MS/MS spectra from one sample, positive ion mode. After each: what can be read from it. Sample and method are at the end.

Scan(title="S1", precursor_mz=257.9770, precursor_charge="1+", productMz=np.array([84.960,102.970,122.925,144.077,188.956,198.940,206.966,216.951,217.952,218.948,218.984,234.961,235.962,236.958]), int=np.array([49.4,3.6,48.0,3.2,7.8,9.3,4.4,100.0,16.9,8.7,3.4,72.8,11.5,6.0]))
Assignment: Reads as inorganic or metal-containing ion. tR 13 s.

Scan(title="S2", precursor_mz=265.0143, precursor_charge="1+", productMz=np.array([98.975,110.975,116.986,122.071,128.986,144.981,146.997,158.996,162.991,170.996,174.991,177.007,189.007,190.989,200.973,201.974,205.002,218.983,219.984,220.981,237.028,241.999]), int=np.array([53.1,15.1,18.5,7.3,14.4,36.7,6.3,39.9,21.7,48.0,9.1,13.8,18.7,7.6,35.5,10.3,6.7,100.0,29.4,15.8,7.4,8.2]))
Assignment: Reads as calcium adduct ion (CaC12H7N3O2+). tR 14 s.

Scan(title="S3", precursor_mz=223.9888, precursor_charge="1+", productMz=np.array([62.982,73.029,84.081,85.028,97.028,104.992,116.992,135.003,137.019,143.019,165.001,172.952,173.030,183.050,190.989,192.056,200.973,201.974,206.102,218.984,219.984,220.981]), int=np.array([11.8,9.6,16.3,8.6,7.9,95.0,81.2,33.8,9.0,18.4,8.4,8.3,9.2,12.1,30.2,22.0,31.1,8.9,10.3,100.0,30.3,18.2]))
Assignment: Reads as inorganic or metal-containing ion. A better scan would help confirm this. tR 14 s.

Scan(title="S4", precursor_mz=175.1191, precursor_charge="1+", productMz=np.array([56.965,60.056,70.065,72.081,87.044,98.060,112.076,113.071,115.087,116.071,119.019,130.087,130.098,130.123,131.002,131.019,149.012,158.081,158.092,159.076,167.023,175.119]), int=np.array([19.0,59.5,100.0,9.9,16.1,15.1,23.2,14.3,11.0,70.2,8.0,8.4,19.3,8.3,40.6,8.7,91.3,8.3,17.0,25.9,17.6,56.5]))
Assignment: Tentatively Arginine, NC(N)=NCCCC(N)C(=O)O (C6H14N4O2, [M+H]+). tR 14 s.
Assigned peaks: 70.065: C4H8N+ | 72.081: C4H10N+ | 87.044: C4H7O2+ | 98.060: C5H8NO+ | 113.071: C5H9N2O+ | 115.087: C5H11N2O+ | 116.071: C5H10NO2+ | 130.098: C5H12N3O+ | 158.092: C6H12N3O2+ | 175.119: C6H15N4O2+ (precursor)
Candidates for C6H14N4O2 [M+H]+, with the chance of each: 0.58 Arginine, NC(N)=NCCCC(N)C(=O)O | 0.03 5-amino-2-(diaminomethylideneamino)pentanoic acid, NCCCC(N=C(N)N)C(=O)O | 0.39 something else

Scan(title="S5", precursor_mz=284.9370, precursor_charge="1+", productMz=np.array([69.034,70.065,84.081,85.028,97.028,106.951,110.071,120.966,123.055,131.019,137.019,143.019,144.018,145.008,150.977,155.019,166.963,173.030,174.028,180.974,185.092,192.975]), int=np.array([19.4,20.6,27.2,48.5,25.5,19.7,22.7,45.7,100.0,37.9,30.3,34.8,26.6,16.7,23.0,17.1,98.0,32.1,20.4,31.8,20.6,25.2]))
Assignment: Reads as inorganic or metal-containing ion. A better scan would help confirm this. tR 15 s.

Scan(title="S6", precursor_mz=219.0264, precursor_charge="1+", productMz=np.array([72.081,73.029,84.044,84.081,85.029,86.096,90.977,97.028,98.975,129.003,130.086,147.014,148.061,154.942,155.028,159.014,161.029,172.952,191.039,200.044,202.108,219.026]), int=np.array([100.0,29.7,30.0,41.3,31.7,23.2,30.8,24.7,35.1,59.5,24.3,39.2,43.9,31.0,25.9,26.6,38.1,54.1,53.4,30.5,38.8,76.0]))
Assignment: By mass alone: 97.028 C5H5O2+, 85.029 C4H5O2+, 84.044 C4H6NO+, 73.029 C3H5O2+. Often a marker: 84.044 (glutamate or glutamine fragment); isomers are possible. tR 15 s.

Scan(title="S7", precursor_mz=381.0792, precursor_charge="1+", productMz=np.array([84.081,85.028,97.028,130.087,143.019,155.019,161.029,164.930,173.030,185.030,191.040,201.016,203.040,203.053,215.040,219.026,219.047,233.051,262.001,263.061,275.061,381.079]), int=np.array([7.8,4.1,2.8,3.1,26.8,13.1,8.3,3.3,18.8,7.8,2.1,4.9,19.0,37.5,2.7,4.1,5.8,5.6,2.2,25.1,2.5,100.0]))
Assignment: Neutral losses: C6H10O5 to 219.026, C6H12O6 to 201.016. By mass alone: 130.087 C6H12NO2+, 97.028 C5H5O2+, 85.028 C4H5O2+, 84.081 C5H10N+. Often a marker: 84.081 (lysine or pipecolate immonium); isomers are possible. tR 16 s.

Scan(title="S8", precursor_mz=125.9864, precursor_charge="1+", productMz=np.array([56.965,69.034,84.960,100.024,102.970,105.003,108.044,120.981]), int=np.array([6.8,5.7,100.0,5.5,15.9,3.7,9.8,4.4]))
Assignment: Reads as calcium adduct ion (CaC3H4NO2+). tR 16 s.

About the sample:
Sample origin: Homo sapiens
MS platform: Q Exactive
Run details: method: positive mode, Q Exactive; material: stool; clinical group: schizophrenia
Study: Schizophrenia and aging study
Repository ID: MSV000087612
